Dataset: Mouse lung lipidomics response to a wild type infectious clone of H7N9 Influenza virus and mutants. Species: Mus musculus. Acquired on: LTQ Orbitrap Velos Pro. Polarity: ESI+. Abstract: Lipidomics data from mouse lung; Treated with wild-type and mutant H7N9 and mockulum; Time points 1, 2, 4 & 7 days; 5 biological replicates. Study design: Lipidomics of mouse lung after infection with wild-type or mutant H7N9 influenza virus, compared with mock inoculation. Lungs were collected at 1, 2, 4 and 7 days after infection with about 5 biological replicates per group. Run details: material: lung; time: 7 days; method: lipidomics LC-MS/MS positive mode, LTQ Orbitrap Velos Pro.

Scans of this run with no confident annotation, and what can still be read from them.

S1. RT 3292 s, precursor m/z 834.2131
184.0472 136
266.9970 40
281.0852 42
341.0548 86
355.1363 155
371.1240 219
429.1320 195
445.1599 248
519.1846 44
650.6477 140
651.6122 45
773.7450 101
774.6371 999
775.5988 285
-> Reads as siloxane background ion. This scan alone may not settle the call. Confidence 0.93.

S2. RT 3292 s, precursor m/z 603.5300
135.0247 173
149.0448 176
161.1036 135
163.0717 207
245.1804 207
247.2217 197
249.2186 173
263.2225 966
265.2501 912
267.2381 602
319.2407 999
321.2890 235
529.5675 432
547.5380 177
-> Best ion formula, uncertain: C39H71O4+.

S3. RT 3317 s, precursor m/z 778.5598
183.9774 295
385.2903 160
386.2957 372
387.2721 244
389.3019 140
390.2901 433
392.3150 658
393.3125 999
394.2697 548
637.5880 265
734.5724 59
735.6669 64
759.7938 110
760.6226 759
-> Best ion formula, uncertain: C45H79NO7P+. What was isolated is the M+2 isotope of that ion. Confidence 0.53.

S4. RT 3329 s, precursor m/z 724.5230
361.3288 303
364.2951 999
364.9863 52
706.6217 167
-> Composition C41H75NO7P+; not identified further. Class: Glycerophospholipids. This scan alone may not settle the call. Confidence 0.97.
Fragment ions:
- 361.3288 C21H45O4+
- 364.2951 C19H43NO3P+

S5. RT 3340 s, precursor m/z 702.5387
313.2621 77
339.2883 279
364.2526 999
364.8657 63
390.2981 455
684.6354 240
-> Best ion formula, uncertain: C39H77NO7P+.

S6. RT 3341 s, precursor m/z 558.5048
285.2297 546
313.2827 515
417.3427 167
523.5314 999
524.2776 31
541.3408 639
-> Best ion formula, uncertain: C33H68NO5+. This scan alone may not settle the call. Much of the strong signal is not assigned to this ion.

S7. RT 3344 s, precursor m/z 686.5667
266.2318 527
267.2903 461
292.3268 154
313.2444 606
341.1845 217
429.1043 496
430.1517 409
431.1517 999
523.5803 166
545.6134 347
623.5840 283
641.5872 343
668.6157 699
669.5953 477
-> Best ion formula, uncertain: C43H76NO5+. Much of the strong signal is not assigned to this ion.

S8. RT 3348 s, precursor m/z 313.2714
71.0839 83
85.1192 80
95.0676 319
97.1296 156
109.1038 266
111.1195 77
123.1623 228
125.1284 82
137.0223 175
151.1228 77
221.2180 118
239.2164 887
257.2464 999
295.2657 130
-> Composition C19H37O3+; not identified further. Much of the strong signal is not assigned to this ion.

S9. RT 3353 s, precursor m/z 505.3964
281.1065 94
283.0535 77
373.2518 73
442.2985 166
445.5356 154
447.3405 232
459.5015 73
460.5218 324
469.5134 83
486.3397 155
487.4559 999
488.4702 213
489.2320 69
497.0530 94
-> Best ion formula, uncertain: C30H53N2O4+. This scan alone may not settle the call. Much of the strong signal is not assigned to this ion.

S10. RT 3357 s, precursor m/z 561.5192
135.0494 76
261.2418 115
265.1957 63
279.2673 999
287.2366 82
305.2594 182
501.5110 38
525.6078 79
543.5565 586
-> C37H69O3+; most likely C37H68O3 as [M+H]+. No structure assigned. This scan alone may not settle the call. Confidence 0.76.
Fragment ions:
- 261.2418 C15H33O3+
- 279.2673 C19H35O+
- 287.2366 C20H31O+

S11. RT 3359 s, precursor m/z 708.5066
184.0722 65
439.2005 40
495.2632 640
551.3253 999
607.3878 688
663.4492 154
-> Precursor loses C2H7N to 663.4492. Tentative formulas, best first: C44H71NO4P+ (score 0.11, explains 97%). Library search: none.

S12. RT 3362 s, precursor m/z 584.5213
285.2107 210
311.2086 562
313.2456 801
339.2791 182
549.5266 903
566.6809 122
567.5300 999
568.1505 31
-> Best ion formula, uncertain: C35H70NO5+. Much of the strong signal is not assigned to this ion.

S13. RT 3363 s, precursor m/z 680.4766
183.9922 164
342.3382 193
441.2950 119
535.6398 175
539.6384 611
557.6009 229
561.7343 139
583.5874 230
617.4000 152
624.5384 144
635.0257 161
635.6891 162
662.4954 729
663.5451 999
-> Best ion formula, uncertain: C42H67NO4P+. This ion alone may not settle the call. Much of the strong signal is not assigned to this ion.

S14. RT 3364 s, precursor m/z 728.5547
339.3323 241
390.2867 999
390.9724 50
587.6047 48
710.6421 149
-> Best ion formula, uncertain: C41H79NO7P+. This scan alone may not settle the call. Confidence 0.75.

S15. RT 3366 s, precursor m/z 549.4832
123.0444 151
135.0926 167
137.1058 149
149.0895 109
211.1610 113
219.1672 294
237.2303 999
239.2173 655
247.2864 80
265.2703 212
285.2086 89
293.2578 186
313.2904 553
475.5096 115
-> Composition C35H65O4+; not identified further. This scan alone may not settle the call.
